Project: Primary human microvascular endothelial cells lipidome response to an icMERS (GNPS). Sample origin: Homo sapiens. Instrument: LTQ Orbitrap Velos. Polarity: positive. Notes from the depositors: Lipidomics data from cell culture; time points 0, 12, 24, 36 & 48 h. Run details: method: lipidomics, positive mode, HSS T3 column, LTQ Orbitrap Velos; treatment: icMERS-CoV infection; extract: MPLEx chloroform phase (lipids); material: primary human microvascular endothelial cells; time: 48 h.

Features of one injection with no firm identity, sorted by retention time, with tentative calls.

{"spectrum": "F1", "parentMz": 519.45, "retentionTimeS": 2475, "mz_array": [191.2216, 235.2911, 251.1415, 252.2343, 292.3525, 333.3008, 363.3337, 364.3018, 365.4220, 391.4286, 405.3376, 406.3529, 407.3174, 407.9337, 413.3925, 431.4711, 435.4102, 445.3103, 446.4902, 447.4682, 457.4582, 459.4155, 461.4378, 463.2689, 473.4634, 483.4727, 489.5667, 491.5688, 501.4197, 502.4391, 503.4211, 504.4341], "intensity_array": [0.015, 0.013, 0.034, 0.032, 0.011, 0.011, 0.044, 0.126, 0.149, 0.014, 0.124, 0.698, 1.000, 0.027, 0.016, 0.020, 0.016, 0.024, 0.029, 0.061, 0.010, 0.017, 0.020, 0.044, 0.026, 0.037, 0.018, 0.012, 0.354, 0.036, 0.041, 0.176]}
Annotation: No annotation.

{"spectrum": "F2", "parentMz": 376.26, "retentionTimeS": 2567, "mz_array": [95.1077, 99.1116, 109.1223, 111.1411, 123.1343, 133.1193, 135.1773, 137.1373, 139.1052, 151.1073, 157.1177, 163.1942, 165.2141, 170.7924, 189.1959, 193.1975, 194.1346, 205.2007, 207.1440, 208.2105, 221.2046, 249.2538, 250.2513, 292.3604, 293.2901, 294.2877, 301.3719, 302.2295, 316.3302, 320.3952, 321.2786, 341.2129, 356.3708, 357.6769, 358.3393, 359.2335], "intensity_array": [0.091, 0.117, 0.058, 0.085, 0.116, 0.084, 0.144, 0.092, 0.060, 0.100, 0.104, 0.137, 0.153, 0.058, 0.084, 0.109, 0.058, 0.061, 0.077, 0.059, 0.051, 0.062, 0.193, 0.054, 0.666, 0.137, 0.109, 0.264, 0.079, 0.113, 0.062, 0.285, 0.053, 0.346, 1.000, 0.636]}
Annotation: Low-mass fragments fit 151.1073 C5H15N2O3+.

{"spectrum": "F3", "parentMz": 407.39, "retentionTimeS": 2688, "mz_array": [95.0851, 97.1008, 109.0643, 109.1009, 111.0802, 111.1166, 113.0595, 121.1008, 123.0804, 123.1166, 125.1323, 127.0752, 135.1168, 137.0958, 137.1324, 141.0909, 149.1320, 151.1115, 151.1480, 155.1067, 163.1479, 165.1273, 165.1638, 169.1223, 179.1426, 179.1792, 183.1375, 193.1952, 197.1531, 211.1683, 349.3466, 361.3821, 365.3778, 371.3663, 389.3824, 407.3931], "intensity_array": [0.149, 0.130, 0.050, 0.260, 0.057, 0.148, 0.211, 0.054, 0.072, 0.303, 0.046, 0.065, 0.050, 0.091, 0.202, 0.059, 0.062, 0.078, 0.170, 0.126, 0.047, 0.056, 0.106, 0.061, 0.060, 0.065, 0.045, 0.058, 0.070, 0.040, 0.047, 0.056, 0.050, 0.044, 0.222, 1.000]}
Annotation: Low-mass fragments fit 169.1223 C10H17O2+, 165.1638 C12H21+, 165.1273 C11H17O+, 163.1479 C12H19+, 155.1067 C9H15O2+, 151.1480 C11H19+, 149.1320 C11H17+, 141.0909 C8H13O2+, 137.1324 C10H17+, 135.1168 C10H15+, 127.0752 C7H11O2+, 125.1323 C9H17+, 123.1166 C9H15+, 123.0804 C8H11O+, 121.1008 C9H13+, 111.1166 C8H15+, 109.1009 C8H13+, 97.1008 C7H13+, 95.0851 C7H11+.
